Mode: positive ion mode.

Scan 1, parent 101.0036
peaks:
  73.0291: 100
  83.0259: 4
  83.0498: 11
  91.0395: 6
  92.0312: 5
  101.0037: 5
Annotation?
No confident formula. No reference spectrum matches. Eluted at 142 s.

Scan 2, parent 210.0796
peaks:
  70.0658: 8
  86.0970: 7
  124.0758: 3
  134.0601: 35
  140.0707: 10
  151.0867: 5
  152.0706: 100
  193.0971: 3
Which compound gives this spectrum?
Ion formula probably C7H16NO4S+. A better scan would help confirm this. Much of the strong signal is not assigned to this ion. Eluted at 136 s.

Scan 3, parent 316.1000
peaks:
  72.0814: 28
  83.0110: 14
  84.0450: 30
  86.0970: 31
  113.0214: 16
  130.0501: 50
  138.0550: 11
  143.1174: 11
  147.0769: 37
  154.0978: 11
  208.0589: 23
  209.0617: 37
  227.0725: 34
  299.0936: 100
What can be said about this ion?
Ion formula probably C11H19NNaO8+. Eluted at 135 s.

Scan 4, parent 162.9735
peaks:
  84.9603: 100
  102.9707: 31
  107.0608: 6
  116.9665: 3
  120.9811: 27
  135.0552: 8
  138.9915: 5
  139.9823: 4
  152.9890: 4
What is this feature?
Probably not a sample metabolite as such: calcium adduct ion, CaC3H7O3S+. Eluted at 135 s.

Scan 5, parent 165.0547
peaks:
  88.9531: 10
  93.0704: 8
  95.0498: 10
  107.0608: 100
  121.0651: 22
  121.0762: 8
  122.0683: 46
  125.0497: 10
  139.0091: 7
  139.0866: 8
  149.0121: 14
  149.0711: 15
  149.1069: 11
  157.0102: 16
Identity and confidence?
Ion formula probably C9H9O3+. A better scan would help confirm this. Much of the strong signal is not assigned to this ion. Eluted at 131 s.

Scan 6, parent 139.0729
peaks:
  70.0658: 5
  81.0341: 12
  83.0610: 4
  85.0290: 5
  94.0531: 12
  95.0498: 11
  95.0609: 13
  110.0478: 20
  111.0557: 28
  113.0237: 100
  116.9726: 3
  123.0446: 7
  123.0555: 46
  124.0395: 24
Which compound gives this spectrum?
Ion formula probably C4H7N6+. May be an in-source fragment. Much of the strong signal is not assigned to this ion. Eluted at 147 s.

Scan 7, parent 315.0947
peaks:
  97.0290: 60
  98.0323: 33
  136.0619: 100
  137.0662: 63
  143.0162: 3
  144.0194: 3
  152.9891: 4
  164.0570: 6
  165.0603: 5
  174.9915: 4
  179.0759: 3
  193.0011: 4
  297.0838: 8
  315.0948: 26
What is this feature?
Tentatively 5'-Deoxy-5'-(methylsulfinyl)adenosine, C[S+]([O-])CC1OC(n2cnc3c(N)ncnc32)C(O)C1O (C11H15N5O4S, [M+H]+). Likely class: 5'-deoxyribonucleosides. What was isolated is the M+1 isotope of that ion. Eluted at 144 s.

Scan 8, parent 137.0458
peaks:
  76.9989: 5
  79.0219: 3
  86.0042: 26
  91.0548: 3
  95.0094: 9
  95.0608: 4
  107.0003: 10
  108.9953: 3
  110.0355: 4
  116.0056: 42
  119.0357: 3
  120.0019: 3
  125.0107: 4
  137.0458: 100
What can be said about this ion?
Likely formula C5H4N4O ([M+H]+, ion C5H5N4O+). Eluted at 141 s.

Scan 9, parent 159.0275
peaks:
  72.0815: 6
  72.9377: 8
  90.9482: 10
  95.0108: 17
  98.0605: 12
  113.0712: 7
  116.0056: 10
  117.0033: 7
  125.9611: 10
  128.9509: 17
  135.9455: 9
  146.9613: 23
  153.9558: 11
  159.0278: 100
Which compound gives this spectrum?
Likely inorganic or metal-containing ion. A better scan would help confirm this. Eluted at 119 s.

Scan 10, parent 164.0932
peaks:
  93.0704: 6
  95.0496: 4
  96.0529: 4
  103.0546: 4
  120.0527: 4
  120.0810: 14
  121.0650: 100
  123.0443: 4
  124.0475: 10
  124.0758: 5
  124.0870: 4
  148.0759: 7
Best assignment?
The ion is C7H10N5+. A better scan would help confirm this. Much of the strong signal is not assigned to this ion. Eluted at 137 s.

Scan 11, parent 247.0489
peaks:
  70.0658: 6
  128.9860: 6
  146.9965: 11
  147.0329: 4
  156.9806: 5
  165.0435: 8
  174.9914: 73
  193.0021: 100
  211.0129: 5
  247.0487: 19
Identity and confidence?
Likely metal adduct ion. Eluted at 146 s.

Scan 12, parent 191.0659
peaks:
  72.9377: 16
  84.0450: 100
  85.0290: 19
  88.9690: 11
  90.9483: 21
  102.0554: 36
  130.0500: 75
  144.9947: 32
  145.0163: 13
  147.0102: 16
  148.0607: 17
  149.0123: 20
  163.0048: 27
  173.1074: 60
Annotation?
Tentatively N-carbamyl-glutamine, NC(=O)NC(CCC(=O)O)C(=O)O or a related isomer (C6H10N2O5, [M+H]+). Eluted at 143 s.
Candidates for C6H10N2O5 [M+H]+, with the chance of each: N-carbamyl-glutamine, NC(=O)NC(CCC(=O)O)C(=O)O 25%; not listed 75%
Fragment ions: 84.0450: C4H6NO+; 85.0290: C4H5O2+; 102.0554: C4H8NO2+ (loss of C2H3NO3); 130.0500: C5H8NO3+ (loss of CH3NO2); 148.0607: C5H10NO4+ (loss of HNCO)

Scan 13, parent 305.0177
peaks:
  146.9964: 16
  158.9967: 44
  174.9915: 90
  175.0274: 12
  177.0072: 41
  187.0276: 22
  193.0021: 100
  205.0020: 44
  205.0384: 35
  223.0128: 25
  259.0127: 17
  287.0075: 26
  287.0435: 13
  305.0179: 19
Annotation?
Likely metal adduct ion. Eluted at 150 s.

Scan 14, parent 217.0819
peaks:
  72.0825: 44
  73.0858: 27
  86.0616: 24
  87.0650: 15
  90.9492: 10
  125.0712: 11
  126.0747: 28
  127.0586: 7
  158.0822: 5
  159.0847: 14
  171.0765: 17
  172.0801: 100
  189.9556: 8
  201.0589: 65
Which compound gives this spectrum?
The ion is C8H13N2O5+. A better scan would help confirm this. Much of the strong signal is not assigned to this ion. Eluted at 150 s.

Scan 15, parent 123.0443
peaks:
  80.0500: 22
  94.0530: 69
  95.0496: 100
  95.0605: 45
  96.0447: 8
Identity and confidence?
Likely formula C7H6O2 ([M+H]+, ion C7H7O2+). Eluted at 122 s.

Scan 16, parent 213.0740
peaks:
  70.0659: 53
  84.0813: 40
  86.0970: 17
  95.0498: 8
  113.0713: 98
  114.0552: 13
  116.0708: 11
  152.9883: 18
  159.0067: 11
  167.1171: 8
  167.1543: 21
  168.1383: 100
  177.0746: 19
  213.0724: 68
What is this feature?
No confident formula. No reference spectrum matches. Eluted at 124 s.

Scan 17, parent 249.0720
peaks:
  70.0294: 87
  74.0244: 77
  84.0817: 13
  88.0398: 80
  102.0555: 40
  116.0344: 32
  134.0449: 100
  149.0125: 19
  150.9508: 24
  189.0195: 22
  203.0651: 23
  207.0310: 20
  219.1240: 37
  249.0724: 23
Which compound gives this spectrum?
Tentatively Aspartyl-Aspartate, NC(CC(=O)O)C(=O)NC(CC(=O)O)C(=O)O or a related isomer (C8H12N2O7, [M+H]+). Likely class: Carboxylic acids and derivatives. Eluted at 121 s.
Candidates for C8H12N2O7 [M+H]+, with the chance of each: Aspartyl-Aspartate, NC(CC(=O)O)C(=O)NC(CC(=O)O)C(=O)O 30%; 2-((S)-3-Amino-3-carboxypropanamido)succinic acid, NC(CC(=O)NC(CC(=O)O)C(=O)O)C(=O)O 11%; not listed 59%
Fragment ions: 70.0294: C3H4NO+; 74.0244: C2H4NO2+; 84.0817: C5H10N+; 88.0398: C3H6NO2+; 102.0555: C4H8NO2+; 116.0344: C4H6NO3+; 134.0449: C4H8NO4+; 249.0724: C8H13N2O7+ (precursor)

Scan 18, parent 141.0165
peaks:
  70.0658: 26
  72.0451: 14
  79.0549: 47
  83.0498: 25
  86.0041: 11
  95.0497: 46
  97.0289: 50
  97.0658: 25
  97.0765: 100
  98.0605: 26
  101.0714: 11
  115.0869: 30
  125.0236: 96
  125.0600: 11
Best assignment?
Small ions: 125.0236 C6H5O3+. No confident formula. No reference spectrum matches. Eluted at 148 s.

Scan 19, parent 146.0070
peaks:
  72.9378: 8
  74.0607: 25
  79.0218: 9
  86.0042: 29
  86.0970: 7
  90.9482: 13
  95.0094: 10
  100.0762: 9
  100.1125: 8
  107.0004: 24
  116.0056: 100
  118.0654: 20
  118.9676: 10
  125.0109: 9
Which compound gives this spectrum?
No confident formula. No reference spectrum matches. Eluted at 130 s.

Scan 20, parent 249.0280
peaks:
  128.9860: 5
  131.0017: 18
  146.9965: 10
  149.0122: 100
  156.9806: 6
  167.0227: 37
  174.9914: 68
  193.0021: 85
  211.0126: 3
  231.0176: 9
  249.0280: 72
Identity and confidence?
Likely metal adduct ion. Eluted at 146 s.

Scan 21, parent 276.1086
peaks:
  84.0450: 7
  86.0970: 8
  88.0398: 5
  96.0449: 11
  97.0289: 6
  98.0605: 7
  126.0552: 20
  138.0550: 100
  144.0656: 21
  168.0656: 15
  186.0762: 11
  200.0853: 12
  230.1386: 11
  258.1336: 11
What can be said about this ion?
Likely N-Acetylmuramic Acid, CC(=O)NC1C(O)OC(CO)C(O)C1OC(C)C(=O)O (C11H19NO8, [M+H-H2O]+). Likely class: Organooxygen compounds. Eluted at 132 s.
Candidates, with the chance of each: N-Acetylmuramic Acid, CC(=O)NC1C(O)OC(CO)C(O)C1OC(C)C(=O)O as [M+H-H2O]+ 75%; CC(O)=NC1C2OCC(O2)C(O)C1OC(C)C(=O)O as [M+H]+ 13%; not listed 12%
Fragment ions: 84.0450: C4H6NO+; 86.0970: C5H12N+; 88.0398: C3H6NO2+; 96.0449: C5H6NO+; 97.0289: C5H5O2+; 98.0605: C5H8NO+; 126.0552: C6H8NO2+; 138.0550: C7H8NO2+; 144.0656: C6H10NO3+; 168.0656: C8H10NO3+; 186.0762: C8H12NO4+ (loss of C3H6O3)

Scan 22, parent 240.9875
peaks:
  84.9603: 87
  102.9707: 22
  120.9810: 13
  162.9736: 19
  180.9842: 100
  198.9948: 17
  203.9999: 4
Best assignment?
Likely inorganic or metal-containing ion. Eluted at 138 s.

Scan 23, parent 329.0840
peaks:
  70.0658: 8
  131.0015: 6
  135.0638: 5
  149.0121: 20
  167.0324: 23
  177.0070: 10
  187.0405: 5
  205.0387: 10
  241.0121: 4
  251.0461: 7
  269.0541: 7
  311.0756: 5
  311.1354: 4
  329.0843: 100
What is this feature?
Precursor loses C6H10O5 to 167.0324. Small ions: 70.0658 C4H8N+. No confident formula. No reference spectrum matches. Eluted at 124 s.

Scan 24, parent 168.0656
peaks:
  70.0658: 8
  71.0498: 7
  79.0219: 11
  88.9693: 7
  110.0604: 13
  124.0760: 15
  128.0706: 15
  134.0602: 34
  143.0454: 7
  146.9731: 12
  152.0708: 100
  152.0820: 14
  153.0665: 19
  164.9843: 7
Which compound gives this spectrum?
The ion is C8H10NO3+. Eluted at 117 s.

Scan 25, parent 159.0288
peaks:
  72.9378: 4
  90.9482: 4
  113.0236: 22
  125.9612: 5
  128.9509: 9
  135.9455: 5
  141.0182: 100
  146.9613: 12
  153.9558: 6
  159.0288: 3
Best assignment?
Likely formula C6H6O5 ([M+H]+, ion C6H7O5+). Eluted at 145 s.
Fragment ions: 113.0236: C5H5O3+ (loss of CH2O2); 141.0182: C6H5O4+ (loss of H2O); 159.0288: C6H7O5+ (precursor)

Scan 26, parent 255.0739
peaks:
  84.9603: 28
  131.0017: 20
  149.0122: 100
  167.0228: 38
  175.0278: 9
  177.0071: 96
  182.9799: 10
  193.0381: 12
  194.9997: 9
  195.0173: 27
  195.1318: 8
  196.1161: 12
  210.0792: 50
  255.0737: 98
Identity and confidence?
Probably not a sample metabolite as such: calcium adduct ion, CaC5H17N3O6+. Eluted at 136 s.

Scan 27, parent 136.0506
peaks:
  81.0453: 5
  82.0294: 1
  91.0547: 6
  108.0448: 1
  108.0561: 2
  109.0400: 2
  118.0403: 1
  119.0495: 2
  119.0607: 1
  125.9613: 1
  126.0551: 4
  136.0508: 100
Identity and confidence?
Likely formula C6H5N3O ([M+H]+, ion C6H6N3O+). Eluted at 143 s.

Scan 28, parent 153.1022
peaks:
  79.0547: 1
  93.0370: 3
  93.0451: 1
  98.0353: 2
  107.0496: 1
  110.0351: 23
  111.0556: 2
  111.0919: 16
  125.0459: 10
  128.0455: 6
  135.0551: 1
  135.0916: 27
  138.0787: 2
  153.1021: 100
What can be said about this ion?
Likely formula C8H12N2O ([M+H]+, ion C8H13N2O+). Eluted at 122 s.
Fragment ions: 79.0547: C6H7+ (loss of C2H6N2O); 93.0451: C5H5N2+ (loss of C3H8O); 107.0496: C7H7O+ (loss of CH6N2); 111.0556: C5H7N2O+ (loss of C3H6); 111.0919: C6H11N2+ (loss of C2H2O); 135.0916: C8H11N2+ (loss of H2O); 153.1021: C8H13N2O+ (precursor)

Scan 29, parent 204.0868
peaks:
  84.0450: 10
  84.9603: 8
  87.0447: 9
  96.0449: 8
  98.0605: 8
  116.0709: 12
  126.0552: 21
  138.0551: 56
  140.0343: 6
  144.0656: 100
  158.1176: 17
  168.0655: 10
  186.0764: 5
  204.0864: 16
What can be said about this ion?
Likely formula C8H13NO5 ([M+H]+, ion C8H14NO5+). Eluted at 131 s.
Candidates for C8H13NO5 [M+H]+, with the chance of each: N2-Acetyl-aminoadipate, CC(=O)NC(CCCC(=O)O)C(=O)O 11%; not listed 89%
Fragment ions: 84.0450: C4H6NO+; 87.0447: C4H7O2+; 96.0449: C5H6NO+; 98.0605: C5H8NO+; 116.0709: C5H10NO2+ (loss of C3H4O3); 126.0552: C6H8NO2+ (loss of C2H6O3); 138.0551: C7H8NO2+ (loss of CH6O3); 140.0343: C6H6NO3+ (loss of C2H8O2); 144.0656: C6H10NO3+ (loss of C2H4O2); 168.0655: C8H10NO3+ (loss of 2 H2O); 186.0764: C8H12NO4+ (loss of H2O); 204.0864: C8H14NO5+ (precursor)

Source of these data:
Source given for the study: Streptomyces
Mass spectrometer: Q Exactive
Extract: methanol
Genotype: wild type
Medium: MYM
Dataset: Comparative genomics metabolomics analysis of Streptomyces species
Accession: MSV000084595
